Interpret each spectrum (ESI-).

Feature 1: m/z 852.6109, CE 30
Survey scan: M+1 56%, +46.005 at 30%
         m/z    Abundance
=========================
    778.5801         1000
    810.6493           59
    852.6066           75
Ion formula C48H87NO9P-; adduct and structure open. Elutes at 1.7 min.

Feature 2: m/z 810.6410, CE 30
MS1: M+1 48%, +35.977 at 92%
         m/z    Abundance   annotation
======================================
    355.3214            8  C22H43O3-
    630.5680            7 C37H76NO6-
    630.5930           30 C42H78O3-•
    648.5988            9
    750.5554           18
    782.6129           17 C45H84NO9-
    808.0791           20
    810.6479         1000 C47H88NO9- precursor
A weak lead: HexCer 41:2;O3, C47H89NO9, [M-H]-. (p = 0.67). Elutes at 1.7 min.

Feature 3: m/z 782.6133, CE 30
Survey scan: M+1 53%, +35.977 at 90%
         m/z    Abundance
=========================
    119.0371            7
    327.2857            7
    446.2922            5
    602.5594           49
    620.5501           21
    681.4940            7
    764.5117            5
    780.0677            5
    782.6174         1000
Tentative composition C45H84NO9-. This scan alone may not settle the call. Elutes at 1.7 min.

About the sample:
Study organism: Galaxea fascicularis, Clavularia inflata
MS platform: ABI Sciex 6600 TripleTOF
Preparation in this study: Frozen holobiont ground, extracted with methanol/acetonitrile/water (2:2:1), dried, reconstituted in acetonitrile/water; HILIC (BEH Amide) LC-MS/MS on TripleTOF 6600, IDA, positive and negative modes.
Time: 72 h
Method: HILIC, negative mode
Treatment: heat stress (33 °C)
Material: whole coral holobiont
Sample: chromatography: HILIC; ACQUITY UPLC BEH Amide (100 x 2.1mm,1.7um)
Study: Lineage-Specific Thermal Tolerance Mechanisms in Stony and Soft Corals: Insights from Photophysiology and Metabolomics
